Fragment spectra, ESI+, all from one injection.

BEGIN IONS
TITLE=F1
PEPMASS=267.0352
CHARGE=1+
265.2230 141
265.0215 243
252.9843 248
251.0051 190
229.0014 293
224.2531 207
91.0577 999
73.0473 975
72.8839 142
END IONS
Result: Reads as siloxane background ion. A better scan would help confirm this. Estimated probability 0.93. RT 110 s.

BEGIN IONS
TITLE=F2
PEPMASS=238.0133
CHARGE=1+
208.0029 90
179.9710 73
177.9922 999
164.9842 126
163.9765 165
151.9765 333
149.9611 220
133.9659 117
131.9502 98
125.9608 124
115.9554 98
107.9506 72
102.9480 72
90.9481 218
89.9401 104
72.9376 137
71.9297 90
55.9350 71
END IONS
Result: Reads as inorganic or metal-containing ion. Estimated probability 0.80. RT 111 s.

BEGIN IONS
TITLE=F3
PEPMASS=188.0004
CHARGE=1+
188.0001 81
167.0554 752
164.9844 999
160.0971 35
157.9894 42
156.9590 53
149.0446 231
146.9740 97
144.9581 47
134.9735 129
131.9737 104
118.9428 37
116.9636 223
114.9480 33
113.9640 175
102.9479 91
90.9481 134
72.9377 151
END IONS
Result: Reads as inorganic or metal-containing ion. Estimated probability 0.80. RT 112 s.

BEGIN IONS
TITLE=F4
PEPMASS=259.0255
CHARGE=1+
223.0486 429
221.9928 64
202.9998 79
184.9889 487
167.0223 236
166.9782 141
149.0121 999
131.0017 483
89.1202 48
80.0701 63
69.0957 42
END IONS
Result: Reads as metal adduct ion. Estimated probability 0.63. RT 112 s.

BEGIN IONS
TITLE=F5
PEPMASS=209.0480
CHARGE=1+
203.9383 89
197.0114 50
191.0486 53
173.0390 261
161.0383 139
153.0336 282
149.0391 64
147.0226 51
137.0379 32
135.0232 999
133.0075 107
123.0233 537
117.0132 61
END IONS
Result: Probably not a sample metabolite as such: calcium adduct ion, CaC9H13O3+. Estimated probability 0.57. RT 112 s.

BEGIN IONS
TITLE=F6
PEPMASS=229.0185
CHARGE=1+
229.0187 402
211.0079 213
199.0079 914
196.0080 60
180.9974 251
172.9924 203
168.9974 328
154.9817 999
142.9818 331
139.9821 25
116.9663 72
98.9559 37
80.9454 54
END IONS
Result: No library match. Formula: undetermined. Losses from the precursor: H2O to 211.0079, CH2O to 199.0079, C2H4O2 to 168.9974. RT 113 s.

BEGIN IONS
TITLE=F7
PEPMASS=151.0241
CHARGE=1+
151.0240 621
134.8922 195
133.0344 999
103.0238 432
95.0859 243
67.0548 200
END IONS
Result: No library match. Formula: undetermined. RT 114 s.

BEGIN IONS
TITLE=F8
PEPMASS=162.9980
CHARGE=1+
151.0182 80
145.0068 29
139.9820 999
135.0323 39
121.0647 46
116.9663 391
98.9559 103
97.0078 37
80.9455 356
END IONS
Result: Reads as inorganic or metal-containing ion. Estimated probability 0.80. RT 114 s.

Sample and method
Instrument: Q Exactive HF
Run type: blank
Dataset: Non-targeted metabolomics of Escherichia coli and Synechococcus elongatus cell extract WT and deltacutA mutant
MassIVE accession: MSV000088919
